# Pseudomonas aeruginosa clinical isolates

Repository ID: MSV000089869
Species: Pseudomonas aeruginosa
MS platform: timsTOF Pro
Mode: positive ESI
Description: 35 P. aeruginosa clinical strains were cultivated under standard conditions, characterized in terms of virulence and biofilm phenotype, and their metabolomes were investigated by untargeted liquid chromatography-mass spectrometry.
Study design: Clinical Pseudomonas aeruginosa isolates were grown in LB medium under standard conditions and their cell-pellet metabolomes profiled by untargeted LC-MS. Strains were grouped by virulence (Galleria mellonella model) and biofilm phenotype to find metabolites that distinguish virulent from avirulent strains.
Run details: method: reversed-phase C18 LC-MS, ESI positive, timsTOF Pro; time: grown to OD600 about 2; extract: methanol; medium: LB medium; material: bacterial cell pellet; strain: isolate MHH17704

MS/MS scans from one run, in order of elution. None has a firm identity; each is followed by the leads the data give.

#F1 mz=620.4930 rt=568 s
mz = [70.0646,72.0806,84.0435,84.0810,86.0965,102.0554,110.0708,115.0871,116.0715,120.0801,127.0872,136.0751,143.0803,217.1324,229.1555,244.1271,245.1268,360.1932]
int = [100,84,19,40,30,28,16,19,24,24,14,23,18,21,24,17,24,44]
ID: Fragments with one fitting formula: 127.0872 C6H11N2O+, 115.0871 C5H11N2O+, 102.0554 C4H8NO2+, 86.0965 C5H12N+, 84.0810 C5H10N+, 72.0806 C4H10N+. Commonly read as 86.0965 (leucine or isoleucine immonium), 84.0810 (lysine or pipecolate immonium), though other structures fit. Formula: undetermined. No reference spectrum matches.

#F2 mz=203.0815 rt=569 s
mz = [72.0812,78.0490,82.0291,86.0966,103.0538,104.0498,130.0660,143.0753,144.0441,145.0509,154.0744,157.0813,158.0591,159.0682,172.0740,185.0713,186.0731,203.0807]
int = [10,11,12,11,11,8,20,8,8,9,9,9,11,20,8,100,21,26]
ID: [M+H]+ of C11H10N2O2; best candidate, uncertain: Vasicinone, O=c1c2ccccc2nc2n1CCC2O. Estimated probability 0.57.
Ranked candidates for C11H10N2O2 [M+H]+: 0.57 Vasicinone, O=c1c2ccccc2nc2n1CCC2O | 0.43 other
Annotated peaks: 82.0291 = C4H4NO+ | 103.0538 = C8H7+ | 104.0498 = C7H6N+ | 130.0660 = C9H8N+ | 144.0441 = C9H6NO+ | 159.0682 = C10H9NO+• | 185.0713 = C11H9N2O+ | 203.0807 = C11H11N2O2+ precursor

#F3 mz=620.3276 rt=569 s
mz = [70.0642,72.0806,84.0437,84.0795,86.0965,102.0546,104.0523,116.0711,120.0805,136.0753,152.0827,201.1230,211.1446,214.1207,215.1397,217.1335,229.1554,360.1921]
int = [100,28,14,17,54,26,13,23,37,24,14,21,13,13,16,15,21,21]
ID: Fragments with one fitting formula: 120.0805 C8H10N+, 116.0711 C5H10NO2+, 102.0546 C4H8NO2+, 86.0965 C5H12N+, 72.0806 C4H10N+. Commonly read as 120.0805 (phenylalanine immonium), 86.0965 (leucine or isoleucine immonium), though other structures fit. Formula: undetermined. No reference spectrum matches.

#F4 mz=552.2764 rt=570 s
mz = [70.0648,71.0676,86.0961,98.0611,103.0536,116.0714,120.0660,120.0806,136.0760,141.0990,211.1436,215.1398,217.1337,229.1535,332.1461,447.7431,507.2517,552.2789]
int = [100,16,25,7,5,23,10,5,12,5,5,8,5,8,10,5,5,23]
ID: Fragments with one fitting formula: 136.0760 C8H10NO+, 120.0806 C8H10N+, 120.0660 C4H10NO3+, 116.0714 C5H10NO2+, 86.0961 C5H12N+, 70.0648 C4H8N+. Commonly read as 86.0961 (leucine or isoleucine immonium), 70.0648 (proline immonium), though other structures fit. Formula: undetermined. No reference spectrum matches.

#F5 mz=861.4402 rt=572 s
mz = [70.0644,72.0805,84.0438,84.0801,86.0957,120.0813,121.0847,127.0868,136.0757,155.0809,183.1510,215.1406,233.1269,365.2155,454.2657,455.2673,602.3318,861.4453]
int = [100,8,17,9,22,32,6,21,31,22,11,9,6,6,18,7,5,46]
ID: Fragments with one fitting formula: 136.0757 C8H10NO+, 127.0868 C6H11N2O+, 120.0813 C8H10N+, 72.0805 C4H10N+. Commonly read as 136.0757 (tyrosine immonium), 120.0813 (phenylalanine immonium), though other structures fit. Formula: undetermined. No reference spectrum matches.

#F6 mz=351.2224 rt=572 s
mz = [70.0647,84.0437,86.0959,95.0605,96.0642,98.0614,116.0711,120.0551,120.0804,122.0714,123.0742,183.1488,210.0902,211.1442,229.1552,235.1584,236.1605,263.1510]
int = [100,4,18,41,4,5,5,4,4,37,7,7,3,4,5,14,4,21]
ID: Fragments with one fitting formula: 122.0714 C6H8N3+, 95.0605 C5H7N2+, 70.0647 C4H8N+. Commonly read as 70.0647 (proline immonium), though other structures fit. Formula: undetermined. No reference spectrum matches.

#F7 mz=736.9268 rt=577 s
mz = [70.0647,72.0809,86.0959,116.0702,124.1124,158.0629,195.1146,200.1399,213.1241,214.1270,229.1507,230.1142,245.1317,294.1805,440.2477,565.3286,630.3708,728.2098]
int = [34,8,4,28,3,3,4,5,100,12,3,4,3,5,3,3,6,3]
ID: Fragments with one fitting formula: 72.0809 C4H10N+, 70.0647 C4H8N+. Commonly read as 70.0647 (proline immonium), though other structures fit. Formula: undetermined. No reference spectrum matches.

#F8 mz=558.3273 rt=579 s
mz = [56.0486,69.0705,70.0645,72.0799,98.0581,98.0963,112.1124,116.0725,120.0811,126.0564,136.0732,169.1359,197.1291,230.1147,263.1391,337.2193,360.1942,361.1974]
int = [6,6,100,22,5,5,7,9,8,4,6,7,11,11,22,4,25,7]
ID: Ion formula probably C29H44N5O6+. A better scan would help confirm this. Estimated probability 0.85.
Ranked candidates for C29H43N5O6 [M+H]+: 0.11 CC(C)C(N)C(=O)NC(C(=O)N1CCCC1C(=O)N1CCCC1C(=O)NC(Cc1ccccc1)C(=O)O)C(C)C | 0.89 other
Annotated peaks: 56.0486 = C3H6N+ | 69.0705 = C5H9+ | 70.0645 = C4H8N+ | 72.0799 = C4H10N+ | 98.0963 = C6H12N+ | 112.1124 = C7H14N+ | 120.0811 = C8H10N+ | 197.1291 = C10H17N2O2+ | 230.1147 = C9H16N3O4+ | 263.1391 = C14H19N2O3+ | 360.1942 = C21H28O5+•
